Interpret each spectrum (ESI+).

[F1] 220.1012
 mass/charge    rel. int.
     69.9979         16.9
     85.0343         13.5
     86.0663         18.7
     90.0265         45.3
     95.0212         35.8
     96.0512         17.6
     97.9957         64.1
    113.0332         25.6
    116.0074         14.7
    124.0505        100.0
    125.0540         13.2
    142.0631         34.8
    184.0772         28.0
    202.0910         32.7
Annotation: Neutral losses: H2O to 202.0910. Formula: undetermined. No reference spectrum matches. Retention time: 39 s.

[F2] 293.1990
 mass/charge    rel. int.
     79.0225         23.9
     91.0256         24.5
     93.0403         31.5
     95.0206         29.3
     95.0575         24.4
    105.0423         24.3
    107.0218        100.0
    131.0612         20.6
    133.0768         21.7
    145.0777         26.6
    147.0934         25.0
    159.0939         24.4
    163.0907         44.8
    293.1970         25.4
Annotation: Formula: undetermined. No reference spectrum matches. Retention time: 261 s.

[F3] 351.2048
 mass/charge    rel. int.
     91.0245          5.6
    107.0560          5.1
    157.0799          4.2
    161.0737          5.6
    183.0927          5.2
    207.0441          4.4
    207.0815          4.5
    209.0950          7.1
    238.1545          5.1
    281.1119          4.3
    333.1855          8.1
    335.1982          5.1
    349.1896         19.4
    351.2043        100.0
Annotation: Formula: undetermined. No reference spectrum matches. Retention time: 224 s.

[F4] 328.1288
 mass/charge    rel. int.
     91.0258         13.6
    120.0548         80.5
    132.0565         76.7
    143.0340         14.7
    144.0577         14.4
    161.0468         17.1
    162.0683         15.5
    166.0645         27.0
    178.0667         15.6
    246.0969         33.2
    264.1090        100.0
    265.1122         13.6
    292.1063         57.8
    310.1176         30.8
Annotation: Neutral losses: H2O to 310.1176, 2 H2O to 292.1063. Fragments with one fitting formula: 120.0548 C6H6N3+. Formula: undetermined. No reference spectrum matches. Retention time: 35 s.

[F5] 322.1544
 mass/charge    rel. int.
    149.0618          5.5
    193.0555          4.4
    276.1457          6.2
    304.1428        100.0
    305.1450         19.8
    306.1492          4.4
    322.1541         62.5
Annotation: Neutral losses: H2O to 304.1428. Formula: undetermined. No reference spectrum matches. Retention time: 163 s.

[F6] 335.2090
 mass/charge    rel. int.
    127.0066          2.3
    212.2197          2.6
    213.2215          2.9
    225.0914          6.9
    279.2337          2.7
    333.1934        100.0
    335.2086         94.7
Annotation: Candidate ion formulas, none certain: C17H27N4O3+ 0.11. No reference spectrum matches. Retention time: 269 s.

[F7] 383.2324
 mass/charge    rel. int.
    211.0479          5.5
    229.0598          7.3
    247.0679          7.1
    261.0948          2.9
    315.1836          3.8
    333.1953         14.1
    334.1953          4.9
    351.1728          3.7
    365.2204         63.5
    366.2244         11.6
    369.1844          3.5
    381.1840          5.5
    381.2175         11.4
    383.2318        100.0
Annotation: Neutral losses: H2O to 365.2204. Candidate ion formulas, none certain: C23H31N2O3+ 0.65. If right, neutral C23H30N2O3, [M+H]+. If C23H31N2O3+: peaks explained: 365.2204 C23H29N2O2+, 333.1953 C22H25N2O+, 229.0598 C12H9N2O3+. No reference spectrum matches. Retention time: 256 s.

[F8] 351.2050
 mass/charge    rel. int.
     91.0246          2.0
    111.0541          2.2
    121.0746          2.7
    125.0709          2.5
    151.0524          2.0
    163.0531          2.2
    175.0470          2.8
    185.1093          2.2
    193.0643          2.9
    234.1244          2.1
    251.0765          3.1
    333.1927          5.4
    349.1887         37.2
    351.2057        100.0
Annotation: Neutral losses: H2O to 333.1927. Fragments with one fitting formula: 125.0709 C6H9N2O+. Formula: undetermined. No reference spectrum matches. Retention time: 233 s.

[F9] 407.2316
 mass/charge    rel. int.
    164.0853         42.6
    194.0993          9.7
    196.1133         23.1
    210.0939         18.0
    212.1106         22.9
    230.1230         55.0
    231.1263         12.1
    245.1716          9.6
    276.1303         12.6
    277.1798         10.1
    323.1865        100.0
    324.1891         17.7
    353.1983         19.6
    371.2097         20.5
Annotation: Neutral losses: 2 H2O to 371.2097, 3 H2O to 353.1983. Formula: undetermined. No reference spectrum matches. Retention time: 154 s.

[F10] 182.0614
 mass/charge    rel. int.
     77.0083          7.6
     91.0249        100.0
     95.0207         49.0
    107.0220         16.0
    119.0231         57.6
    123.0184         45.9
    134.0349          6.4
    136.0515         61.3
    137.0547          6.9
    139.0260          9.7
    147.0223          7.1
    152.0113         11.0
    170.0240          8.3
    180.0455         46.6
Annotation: Formula: undetermined. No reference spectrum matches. Retention time: 22 s.

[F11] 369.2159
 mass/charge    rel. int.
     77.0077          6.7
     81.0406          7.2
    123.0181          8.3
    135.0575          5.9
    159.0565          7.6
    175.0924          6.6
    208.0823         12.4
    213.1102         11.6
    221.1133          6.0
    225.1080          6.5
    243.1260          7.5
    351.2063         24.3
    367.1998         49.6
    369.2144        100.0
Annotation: Fragments with one fitting formula: 123.0181 C5H3N2O2+. Formula: undetermined. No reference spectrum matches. Retention time: 207 s.

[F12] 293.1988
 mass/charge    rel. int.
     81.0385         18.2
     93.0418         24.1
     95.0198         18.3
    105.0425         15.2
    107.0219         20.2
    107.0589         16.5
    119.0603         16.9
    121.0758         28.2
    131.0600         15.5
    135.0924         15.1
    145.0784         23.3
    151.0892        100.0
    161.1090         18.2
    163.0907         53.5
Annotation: Fragments with one fitting formula: 131.0600 C8H7N2+, 121.0758 C7H9N2+, 119.0603 C7H7N2+. Formula: undetermined. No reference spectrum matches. Retention time: 265 s.

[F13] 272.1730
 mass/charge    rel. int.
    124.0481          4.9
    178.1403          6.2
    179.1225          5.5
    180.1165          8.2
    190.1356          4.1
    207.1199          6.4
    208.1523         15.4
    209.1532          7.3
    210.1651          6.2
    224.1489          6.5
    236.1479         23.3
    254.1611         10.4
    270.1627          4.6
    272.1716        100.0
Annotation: Neutral losses: H2O to 254.1611. Formula: undetermined. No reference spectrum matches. Retention time: 71 s.

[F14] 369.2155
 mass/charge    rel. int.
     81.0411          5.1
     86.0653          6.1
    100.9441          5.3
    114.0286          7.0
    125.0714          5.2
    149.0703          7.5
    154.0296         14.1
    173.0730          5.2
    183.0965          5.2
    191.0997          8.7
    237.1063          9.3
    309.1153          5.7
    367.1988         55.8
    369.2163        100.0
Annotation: Fragments with one fitting formula: 125.0714 C6H9N2O+. Formula: undetermined. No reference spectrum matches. Retention time: 192 s.

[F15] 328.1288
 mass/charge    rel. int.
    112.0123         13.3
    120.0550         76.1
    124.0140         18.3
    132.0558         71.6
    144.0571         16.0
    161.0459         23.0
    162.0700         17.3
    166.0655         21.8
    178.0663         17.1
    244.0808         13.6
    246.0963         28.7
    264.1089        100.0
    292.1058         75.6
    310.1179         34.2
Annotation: Neutral losses: H2O to 310.1179, 2 H2O to 292.1058. Fragments with one fitting formula: 120.0550 C6H6N3+. Formula: undetermined. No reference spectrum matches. Retention time: 36 s.

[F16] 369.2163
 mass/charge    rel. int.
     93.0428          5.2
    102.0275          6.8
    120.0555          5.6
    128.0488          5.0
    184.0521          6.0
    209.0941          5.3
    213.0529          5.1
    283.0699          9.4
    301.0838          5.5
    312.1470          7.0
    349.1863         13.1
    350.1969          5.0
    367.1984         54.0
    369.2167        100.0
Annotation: Fragments with one fitting formula: 128.0488 C9H6N+, 120.0555 C6H6N3+. Formula: undetermined. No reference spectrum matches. Retention time: 190 s.

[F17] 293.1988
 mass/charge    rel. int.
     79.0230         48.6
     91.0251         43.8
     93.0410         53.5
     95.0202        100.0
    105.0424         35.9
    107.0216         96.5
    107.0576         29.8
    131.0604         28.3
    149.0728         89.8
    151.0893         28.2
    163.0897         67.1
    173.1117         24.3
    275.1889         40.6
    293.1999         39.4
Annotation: Fragments with one fitting formula: 131.0604 C8H7N2+. Formula: undetermined. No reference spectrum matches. Retention time: 259 s.

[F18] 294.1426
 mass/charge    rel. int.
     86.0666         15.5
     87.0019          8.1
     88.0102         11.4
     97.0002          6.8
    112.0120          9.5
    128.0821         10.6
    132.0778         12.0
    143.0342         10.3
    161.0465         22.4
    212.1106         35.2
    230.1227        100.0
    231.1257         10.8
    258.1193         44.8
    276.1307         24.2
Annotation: Neutral losses: H2O to 276.1307. Formula: undetermined. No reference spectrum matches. Retention time: 27 s.

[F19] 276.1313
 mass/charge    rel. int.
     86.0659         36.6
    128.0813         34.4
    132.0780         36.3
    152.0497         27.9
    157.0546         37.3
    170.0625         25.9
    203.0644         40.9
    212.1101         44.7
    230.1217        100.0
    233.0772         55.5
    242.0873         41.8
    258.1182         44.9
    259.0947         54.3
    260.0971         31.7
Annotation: Fragments with one fitting formula: 128.0813 C5H10N3O+. Formula: undetermined. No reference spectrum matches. Retention time: 27 s.

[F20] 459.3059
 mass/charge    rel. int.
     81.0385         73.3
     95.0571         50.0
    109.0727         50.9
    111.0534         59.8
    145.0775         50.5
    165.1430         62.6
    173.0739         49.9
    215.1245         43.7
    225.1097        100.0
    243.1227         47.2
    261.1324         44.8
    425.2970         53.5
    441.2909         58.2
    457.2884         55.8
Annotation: Formula: undetermined. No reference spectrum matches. Retention time: 268 s.

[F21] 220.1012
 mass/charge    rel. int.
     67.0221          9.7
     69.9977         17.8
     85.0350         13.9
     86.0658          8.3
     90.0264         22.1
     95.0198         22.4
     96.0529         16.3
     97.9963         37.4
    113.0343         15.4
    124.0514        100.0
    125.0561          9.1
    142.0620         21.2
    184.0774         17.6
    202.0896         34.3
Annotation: Neutral losses: H2O to 202.0896. Formula: undetermined. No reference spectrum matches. Retention time: 41 s.

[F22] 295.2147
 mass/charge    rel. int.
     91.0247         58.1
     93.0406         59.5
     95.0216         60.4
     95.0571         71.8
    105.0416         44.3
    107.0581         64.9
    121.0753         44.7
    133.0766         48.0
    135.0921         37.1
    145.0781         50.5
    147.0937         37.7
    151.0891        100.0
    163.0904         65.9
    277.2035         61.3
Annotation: Neutral losses: H2O to 277.2035. Fragments with one fitting formula: 135.0921 C8H11N2+, 121.0753 C7H9N2+. Formula: undetermined. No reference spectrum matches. Retention time: 250 s.

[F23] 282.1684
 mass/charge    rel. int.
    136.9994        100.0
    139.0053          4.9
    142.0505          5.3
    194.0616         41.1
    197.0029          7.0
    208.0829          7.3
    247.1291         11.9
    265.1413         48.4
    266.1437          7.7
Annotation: Neutral losses: NH3 to 265.1413. Formula: undetermined. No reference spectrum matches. Retention time: 100 s.

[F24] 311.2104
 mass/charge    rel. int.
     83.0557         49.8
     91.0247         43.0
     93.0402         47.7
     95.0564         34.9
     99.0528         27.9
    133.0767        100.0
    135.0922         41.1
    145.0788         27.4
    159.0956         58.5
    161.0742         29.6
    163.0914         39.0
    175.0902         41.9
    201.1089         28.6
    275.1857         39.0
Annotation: Formula: undetermined. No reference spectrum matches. Retention time: 264 s.

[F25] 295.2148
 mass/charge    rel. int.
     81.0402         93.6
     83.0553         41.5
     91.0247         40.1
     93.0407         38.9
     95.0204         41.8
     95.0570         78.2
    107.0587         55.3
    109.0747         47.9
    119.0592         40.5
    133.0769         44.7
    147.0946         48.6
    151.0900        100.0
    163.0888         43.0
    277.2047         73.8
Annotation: Neutral losses: H2O to 277.2047. Formula: undetermined. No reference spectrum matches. Retention time: 230 s.

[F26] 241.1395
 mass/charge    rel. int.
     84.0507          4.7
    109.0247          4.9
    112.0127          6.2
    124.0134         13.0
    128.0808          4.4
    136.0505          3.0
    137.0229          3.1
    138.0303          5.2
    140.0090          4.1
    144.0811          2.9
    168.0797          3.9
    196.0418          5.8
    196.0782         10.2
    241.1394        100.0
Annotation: Formula: undetermined. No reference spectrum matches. Retention time: 30 s.

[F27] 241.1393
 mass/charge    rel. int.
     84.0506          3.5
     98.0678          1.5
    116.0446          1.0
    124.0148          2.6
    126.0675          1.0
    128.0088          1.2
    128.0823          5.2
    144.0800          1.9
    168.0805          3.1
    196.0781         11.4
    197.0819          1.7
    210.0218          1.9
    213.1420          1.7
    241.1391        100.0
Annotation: Formula: undetermined. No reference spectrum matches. Retention time: 28 s.

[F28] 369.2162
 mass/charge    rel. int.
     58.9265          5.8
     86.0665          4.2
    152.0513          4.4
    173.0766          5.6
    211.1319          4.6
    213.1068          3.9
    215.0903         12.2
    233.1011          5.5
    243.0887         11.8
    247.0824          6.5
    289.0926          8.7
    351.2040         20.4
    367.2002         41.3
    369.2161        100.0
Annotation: Neutral losses: H2O to 351.2040. Formula: undetermined. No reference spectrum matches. Retention time: 206 s.

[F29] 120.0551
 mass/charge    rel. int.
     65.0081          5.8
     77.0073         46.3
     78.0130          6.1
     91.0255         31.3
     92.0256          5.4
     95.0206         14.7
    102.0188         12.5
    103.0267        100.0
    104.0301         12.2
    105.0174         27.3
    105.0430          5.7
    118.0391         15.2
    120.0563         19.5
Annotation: Fragments with one fitting formula: 118.0391 C6H4N3+. Formula: undetermined. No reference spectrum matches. Retention time: 35 s.

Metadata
Species: Ramaria leptoformosa
MS platform: impact HD
Setting: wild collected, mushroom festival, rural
Extract: methanol
Material: mushroom fruiting body tissue
Title: Mount Pisgah Mushrooms 2019 Samples
MassIVE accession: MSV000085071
